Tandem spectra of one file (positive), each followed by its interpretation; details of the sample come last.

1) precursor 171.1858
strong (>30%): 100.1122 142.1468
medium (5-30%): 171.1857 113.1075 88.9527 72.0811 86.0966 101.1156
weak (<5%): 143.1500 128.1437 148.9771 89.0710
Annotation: C10H23N2+; most likely C10H22N2 as [M+H]+. No structure assigned. Eluted at 4.1 min.
Peak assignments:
171.1857 C10H23N2+ precursor
128.1437 C8H18N+ (loss of C2H5N)
113.1075 C6H13N2+ (loss of C4H10)
100.1122 C6H14N+ (loss of C4H9N)
86.0966 C5H12N+ (loss of C5H11N)
72.0811 C4H10N+ (loss of C6H13N)
Candidates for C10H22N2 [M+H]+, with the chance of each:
N,N,N',N'-tetraethylethene-1,2-diamine, CCN(C=CN(CC)CC)CC, p=17%
none of these, p=83%

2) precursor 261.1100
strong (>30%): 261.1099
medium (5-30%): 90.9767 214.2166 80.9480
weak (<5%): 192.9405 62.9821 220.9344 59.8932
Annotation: The ion is C13H18NaO4+. Another ion of the same compound would help confirm this. Eluted at 3.8 min.

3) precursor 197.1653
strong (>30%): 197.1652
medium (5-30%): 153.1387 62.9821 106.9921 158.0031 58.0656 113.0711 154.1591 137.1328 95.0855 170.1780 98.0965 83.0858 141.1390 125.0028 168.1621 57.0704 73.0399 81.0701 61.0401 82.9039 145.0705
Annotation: Best ion formula, uncertain: C11H21N2O+. A better scan would help confirm this. Eluted at 3.8 min.
Peak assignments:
197.1652 C11H21N2O+ precursor
154.1591 C10H20N+ (loss of HNCO)
153.1387 C9H17N2+ (loss of C2H4O)
141.1390 C8H17N2+ (loss of C3H4O)
137.1328 C10H17+ (loss of CH4N2O)
113.0711 C5H9N2O+ (loss of C6H12)
98.0965 C6H12N+ (loss of C5H9NO)
95.0855 C7H11+
83.0858 C6H11+
81.0701 C6H9+
73.0399 C2H5N2O+
58.0656 C3H8N+
57.0704 C4H9+

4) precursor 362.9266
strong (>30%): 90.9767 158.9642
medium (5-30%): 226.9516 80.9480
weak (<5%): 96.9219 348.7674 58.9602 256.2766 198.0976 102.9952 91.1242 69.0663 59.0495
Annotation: Probably not a sample metabolite as such: salt cluster ion, C5H5O10Na6+. Eluted at 4.2 min.

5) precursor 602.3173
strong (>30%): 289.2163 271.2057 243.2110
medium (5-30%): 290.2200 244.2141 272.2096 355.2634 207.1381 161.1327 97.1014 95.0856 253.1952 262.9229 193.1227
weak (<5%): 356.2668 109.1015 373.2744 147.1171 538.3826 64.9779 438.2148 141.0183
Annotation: Best ion formula, uncertain: C29H48NO12+. Eluted at 3.9 min.
Peak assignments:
355.2634 C24H35O2+
289.2163 C19H29O2+
271.2057 C19H27O+
253.1952 C19H25+
243.2110 C18H27+
207.1381 C13H19O2+
193.1227 C12H17O2+
161.1327 C12H17+
97.1014 C7H13+
95.0856 C7H11+

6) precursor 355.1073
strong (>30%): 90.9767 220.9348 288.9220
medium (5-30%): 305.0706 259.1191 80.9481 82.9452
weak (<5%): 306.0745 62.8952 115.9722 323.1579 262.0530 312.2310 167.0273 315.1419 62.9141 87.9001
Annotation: The ion is C14H19N4O5S+. A better scan would help confirm this. Some main peaks are unassigned, so the spectrum may be mixed. Eluted at 3.8 min.

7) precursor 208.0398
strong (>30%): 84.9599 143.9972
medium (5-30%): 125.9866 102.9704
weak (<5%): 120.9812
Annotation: Probably not a sample metabolite as such: calcium adduct ion, CaC7H10N3O2+. Eluted at 4.3 min.

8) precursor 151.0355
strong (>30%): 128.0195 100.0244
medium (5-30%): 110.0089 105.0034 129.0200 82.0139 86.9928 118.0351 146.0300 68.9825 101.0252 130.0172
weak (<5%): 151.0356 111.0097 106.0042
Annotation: Probably not a sample metabolite as such: magnesium adduct ion, MgC5H7N2O2+. Eluted at 4.0 min.

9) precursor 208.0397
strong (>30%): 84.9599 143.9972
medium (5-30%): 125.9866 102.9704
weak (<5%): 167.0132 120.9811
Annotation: Probably not a sample metabolite as such: calcium adduct ion, CaC7H10N3O2+. Eluted at 3.9 min.

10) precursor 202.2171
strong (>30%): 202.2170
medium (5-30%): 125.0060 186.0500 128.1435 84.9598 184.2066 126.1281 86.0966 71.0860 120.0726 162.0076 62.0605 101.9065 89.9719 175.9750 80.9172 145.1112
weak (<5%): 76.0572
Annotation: C12H28NO+; most likely C12H27NO as [M+H]+. No structure assigned. Eluted at 3.8 min.

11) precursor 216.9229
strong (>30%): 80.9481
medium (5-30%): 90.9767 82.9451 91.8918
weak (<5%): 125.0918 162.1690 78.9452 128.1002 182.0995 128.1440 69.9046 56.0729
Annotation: Probably not a sample metabolite as such: salt cluster ion, C2O2ClF3Na3+. Eluted at 4.1 min.

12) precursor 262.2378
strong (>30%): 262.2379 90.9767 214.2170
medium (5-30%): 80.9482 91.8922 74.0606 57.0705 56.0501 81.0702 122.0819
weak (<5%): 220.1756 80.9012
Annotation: Best ion formula, uncertain: C14H32NO3+. A better scan would help confirm this. Eluted at 3.8 min.

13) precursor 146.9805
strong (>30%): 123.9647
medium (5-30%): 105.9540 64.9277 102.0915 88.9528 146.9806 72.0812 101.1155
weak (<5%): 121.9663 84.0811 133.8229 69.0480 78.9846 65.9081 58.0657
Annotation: Reads as inorganic or metal-containing ion. Eluted at 4.2 min.

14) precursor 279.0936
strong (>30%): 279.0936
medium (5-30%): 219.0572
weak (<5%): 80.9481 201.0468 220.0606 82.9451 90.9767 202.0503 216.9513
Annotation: Best ion formula, uncertain: C18H16OP+. Eluted at 4.2 min.

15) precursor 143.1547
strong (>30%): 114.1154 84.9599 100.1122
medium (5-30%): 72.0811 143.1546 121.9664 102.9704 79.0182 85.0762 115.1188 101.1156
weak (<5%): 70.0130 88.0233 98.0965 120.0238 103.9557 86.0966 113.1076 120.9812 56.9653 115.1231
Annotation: C8H19N2+; most likely C8H18N2 as [M+H]+. No structure assigned. Eluted at 3.9 min.
Peak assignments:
143.1546 C8H19N2+ precursor
100.1122 C6H14N+ (loss of C2H5N)
85.0762 C4H9N2+ (loss of C4H10)
72.0811 C4H10N+ (loss of C4H9N)

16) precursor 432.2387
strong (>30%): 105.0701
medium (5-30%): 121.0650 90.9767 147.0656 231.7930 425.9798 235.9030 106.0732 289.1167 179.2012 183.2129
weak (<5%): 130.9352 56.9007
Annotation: Best ion formula, uncertain: C24H34NO6+. A better scan would help confirm this. Eluted at 4.4 min.
Peak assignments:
147.0656 C6H11O4+
121.0650 C8H9O+
105.0701 C8H9+

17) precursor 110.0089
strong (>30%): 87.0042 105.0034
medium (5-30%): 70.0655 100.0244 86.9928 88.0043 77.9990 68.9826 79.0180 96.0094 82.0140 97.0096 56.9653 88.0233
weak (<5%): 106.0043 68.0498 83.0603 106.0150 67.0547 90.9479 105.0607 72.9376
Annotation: Probably not a sample metabolite as such: magnesium adduct ion, MgC3H4NO2+. Eluted at 4.2 min.

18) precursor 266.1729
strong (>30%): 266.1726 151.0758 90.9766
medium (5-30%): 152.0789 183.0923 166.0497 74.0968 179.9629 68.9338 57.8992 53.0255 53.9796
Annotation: The ion is C13H25NNaO3+. Another ion of the same compound would help confirm this. Some main peaks are unassigned, so the spectrum may be mixed. Eluted at 3.8 min.

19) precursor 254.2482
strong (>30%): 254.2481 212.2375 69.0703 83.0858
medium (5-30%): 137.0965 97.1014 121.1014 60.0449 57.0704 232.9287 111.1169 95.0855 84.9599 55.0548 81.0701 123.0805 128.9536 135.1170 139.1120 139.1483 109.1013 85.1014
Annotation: C16H32NO+; most likely C16H31NO as [M+H]+. No structure assigned. Eluted at 4.4 min.
Peak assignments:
254.2481 C16H32NO+ precursor
212.2375 C14H30N+ (loss of C2H2O)
139.1483 C10H19+
139.1120 C9H15O+
137.0965 C9H13O+
135.1170 C10H15+
123.0805 C8H11O+
121.1014 C9H13+
111.1169 C8H15+
109.1013 C8H13+
97.1014 C7H13+
95.0855 C7H11+
85.1014 C6H13+
83.0858 C6H11+
81.0701 C6H9+
69.0703 C5H9+
60.0449 C2H6NO+
57.0704 C4H9+
55.0548 C4H7+
Candidates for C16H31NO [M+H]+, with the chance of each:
N-[(E)-tetradec-2-enyl]acetamide, CCCCCCCCCCCC=CCNC(C)=O, p=22%
none of these, p=78%

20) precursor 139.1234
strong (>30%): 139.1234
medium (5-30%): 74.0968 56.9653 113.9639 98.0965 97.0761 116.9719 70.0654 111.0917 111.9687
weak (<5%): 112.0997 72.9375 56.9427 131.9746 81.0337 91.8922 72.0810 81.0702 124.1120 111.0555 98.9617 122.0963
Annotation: Best ion formula, uncertain: C8H15N2+. This spectrum alone may not be enough to confirm it. Eluted at 3.8 min.
Peak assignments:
139.1234 C8H15N2+ precursor
122.0963 C8H12N+ (loss of NH3)
111.0917 C6H11N2+ (loss of C2H4)
98.0965 C6H12N+ (loss of C2H3N)
97.0761 C5H9N2+ (loss of C3H6)
81.0702 C6H9+ (loss of C2H6N2)
74.0968 C4H12N+ (loss of C4H3N)
72.0810 C4H10N+ (loss of C4H5N)
70.0654 C4H8N+ (loss of C4H7N)

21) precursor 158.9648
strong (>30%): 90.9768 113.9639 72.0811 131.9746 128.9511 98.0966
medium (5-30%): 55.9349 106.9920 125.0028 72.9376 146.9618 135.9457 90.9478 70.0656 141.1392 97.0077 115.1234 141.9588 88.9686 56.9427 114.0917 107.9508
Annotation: Reads as inorganic or metal-containing ion. Eluted at 3.9 min.

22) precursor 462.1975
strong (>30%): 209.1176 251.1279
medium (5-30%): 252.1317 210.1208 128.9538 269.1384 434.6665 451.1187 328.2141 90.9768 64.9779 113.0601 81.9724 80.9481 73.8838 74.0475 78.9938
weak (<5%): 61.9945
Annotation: Best ion formula, uncertain: C20H32NO11+. A better scan would help confirm this. Eluted at 4.0 min.
Peak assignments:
269.1384 C14H21O5+
251.1279 C14H19O4+
209.1176 C12H17O3+
113.0601 C6H9O2+

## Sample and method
Source: Homo sapiens
MS platform: Q Exactive
Material: serum
Data set: U19 T1000 Serum Untargeted Metabolomics
MassIVE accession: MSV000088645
